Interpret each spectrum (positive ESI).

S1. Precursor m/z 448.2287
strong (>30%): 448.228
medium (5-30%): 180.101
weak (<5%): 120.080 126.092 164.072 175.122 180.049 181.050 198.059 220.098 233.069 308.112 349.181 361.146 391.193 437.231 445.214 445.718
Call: Small ions: 126.092 C7H12NO+. No confident formula. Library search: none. Eluted at 220 s.

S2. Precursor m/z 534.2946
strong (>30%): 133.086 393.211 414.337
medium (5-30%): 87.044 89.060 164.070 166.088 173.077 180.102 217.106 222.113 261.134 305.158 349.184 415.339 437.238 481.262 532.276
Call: Small ions: 89.060 C4H9O2+, 87.044 C4H7O2+. Possible markers: 89.060 (polyethylene glycol unit). No confident formula. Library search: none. Eluted at 220 s.

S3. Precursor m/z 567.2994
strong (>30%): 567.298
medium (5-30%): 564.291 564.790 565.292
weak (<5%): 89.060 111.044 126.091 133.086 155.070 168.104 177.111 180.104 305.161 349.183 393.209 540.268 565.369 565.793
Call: Small ions: 155.070 C8H11O3+, 133.086 C6H13O3+, 89.060 C4H9O2+. Possible markers: 133.086 (polyethylene glycol unit), 89.060 (polyethylene glycol unit). No confident formula. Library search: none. Eluted at 221 s.

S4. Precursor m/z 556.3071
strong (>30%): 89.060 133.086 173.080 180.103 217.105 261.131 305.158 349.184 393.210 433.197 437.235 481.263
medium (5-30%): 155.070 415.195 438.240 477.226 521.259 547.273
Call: Small ions: 89.060 C4H9O2+. Possible markers: 89.060 (polyethylene glycol unit). No confident formula. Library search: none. Eluted at 222 s.

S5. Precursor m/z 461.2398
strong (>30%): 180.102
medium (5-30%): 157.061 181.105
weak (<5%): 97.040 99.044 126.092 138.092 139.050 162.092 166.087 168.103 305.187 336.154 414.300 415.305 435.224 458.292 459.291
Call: Small ions: 157.061 C6H9N2O3+. Formula candidates: C23H33N4O6+ (score 0.30, explains 74%). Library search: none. Eluted at 223 s.

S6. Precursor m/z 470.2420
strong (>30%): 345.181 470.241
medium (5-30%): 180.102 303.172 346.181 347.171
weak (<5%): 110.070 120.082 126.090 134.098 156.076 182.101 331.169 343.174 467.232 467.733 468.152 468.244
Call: No confident formula. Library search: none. Eluted at 223 s.

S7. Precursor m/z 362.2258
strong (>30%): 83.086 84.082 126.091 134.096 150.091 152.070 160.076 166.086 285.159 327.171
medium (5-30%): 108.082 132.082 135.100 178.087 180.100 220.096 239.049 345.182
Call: Small ions: 150.091 C9H12NO+, 134.096 C9H12N+, 132.082 C9H10N+, 108.082 C7H10N+, 83.086 C6H11+. No confident formula. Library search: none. Eluted at 225 s.

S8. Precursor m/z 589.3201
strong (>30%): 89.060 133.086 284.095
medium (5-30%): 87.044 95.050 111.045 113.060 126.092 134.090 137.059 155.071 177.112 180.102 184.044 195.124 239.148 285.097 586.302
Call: Small ions: 155.071 C8H11O3+, 133.086 C6H13O3+, 126.092 C7H12NO+, 113.060 C6H9O2+, 89.060 C4H9O2+, 87.044 C4H7O2+. Possible markers: 133.086 (polyethylene glycol unit), 89.060 (polyethylene glycol unit). No confident formula. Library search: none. Eluted at 227 s.

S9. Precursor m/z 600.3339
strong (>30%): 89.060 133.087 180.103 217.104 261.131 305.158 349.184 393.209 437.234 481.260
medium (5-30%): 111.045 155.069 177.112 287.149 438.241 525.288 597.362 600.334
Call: Small ions: 133.087 C6H13O3+, 111.045 C6H7O2+, 89.060 C4H9O2+. Possible markers: 133.087 (polyethylene glycol unit), 89.060 (polyethylene glycol unit). No confident formula. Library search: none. Eluted at 227 s.

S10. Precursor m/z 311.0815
strong (>30%): 108.045 [C6H6NO+] 156.012 [C6H6NO2S+ from *S(=O)(=O)c1ccc(N)cc1] 156.077 [C6H10N3O2+ from *Nc1cc(OC)nc(OC)n1]
medium (5-30%): 92.050 [C6H6N+ from *c1ccc(N)cc1] 154.061 [C6H8N3O2+ from *Nc1cc(OC)nc(OC)n1] 155.069 157.080 173.059 [C9H7N3O+•] 218.023 [C6H8N3O4S+ from *S(=O)(=O)Nc1cc(OC)nc(OC)n1] 245.103 [C12H13N4O2+ (H2O2S lost)] 311.082 [C12H15N4O4S+ (precursor)]
weak (<5%): 93.055 109.048 127.051 [C5H7N2O2+ (C7H8N2O2S lost)] 141.054 157.014 157.049 230.081
Call: [M+H]+ of C12H14N4O4S, probably Sulfadimethoxine, COc1cc(NS(=O)(=O)c2ccc(N)cc2)nc(OC)n1. Likely class: Benzene and substituted derivatives. Estimated probability 0.79. Eluted at 228 s.
Ranked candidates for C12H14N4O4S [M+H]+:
  Sulfadimethoxine, COc1cc(NS(=O)(=O)c2ccc(N)cc2)nc(OC)n1: 0.79
  sulphamoprine, COc1cc(OC)nc(NS(=O)(=O)c2ccc(N)cc2)n1: 0.09
  Sulfadoxine, COc1ncnc(NS(=O)(=O)c2ccc(N)cc2)c1OC: 0.05
  none of these: 0.07

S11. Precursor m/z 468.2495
strong (>30%): 344.174 [C19H24N2O4+•]
medium (5-30%): 285.160 [C17H21N2O2+ (C9H13NO3 lost)] 343.166 [C19H23N2O4+ (C7H11NO lost)] 345.177 468.248 [C26H34N3O5+ (precursor)]
weak (<5%): 156.075 180.103 269.128 270.133 271.144 286.166 329.147 346.178
Call: Ion formula probably C26H34N3O5+. This scan alone may not settle the call. Estimated probability 0.76. Eluted at 228 s.

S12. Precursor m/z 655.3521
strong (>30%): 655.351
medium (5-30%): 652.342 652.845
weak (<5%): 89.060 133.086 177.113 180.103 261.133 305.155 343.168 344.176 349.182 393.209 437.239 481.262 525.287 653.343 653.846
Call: Small ions: 133.086 C6H13O3+, 89.060 C4H9O2+. Possible markers: 133.086 (polyethylene glycol unit), 89.060 (polyethylene glycol unit). No confident formula. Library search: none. Eluted at 231 s.

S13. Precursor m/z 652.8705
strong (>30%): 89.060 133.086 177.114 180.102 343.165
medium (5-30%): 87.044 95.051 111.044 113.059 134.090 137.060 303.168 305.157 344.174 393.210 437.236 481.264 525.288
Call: Small ions: 133.086 C6H13O3+, 89.060 C4H9O2+, 87.044 C4H7O2+. Possible markers: 133.086 (polyethylene glycol unit), 89.060 (polyethylene glycol unit). No confident formula. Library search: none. Eluted at 232 s.

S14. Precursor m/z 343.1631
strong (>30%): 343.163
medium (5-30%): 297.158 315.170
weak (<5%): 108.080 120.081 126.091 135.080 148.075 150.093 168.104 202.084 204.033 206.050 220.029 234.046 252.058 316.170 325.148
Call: Ion formula probably C17H24N2NaO4+. This scan alone may not settle the call. Eluted at 233 s.

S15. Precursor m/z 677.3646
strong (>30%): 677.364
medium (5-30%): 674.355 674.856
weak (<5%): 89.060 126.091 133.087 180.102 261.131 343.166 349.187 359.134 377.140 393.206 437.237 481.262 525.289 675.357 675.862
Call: Small ions: 133.087 C6H13O3+, 126.091 C7H12NO+, 89.060 C4H9O2+. Possible markers: 133.087 (polyethylene glycol unit), 89.060 (polyethylene glycol unit). No confident formula. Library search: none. Eluted at 233 s.

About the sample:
Source: Homo sapiens
MS platform: maXis
Preparation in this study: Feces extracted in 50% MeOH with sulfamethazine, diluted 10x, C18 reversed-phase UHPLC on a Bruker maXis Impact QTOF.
Method: C18 RP-UHPLC, Bruker maXis Impact
Extract: 50% methanol
Clinical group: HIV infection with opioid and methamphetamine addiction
Treatment: no buffer
Material: feces
Title: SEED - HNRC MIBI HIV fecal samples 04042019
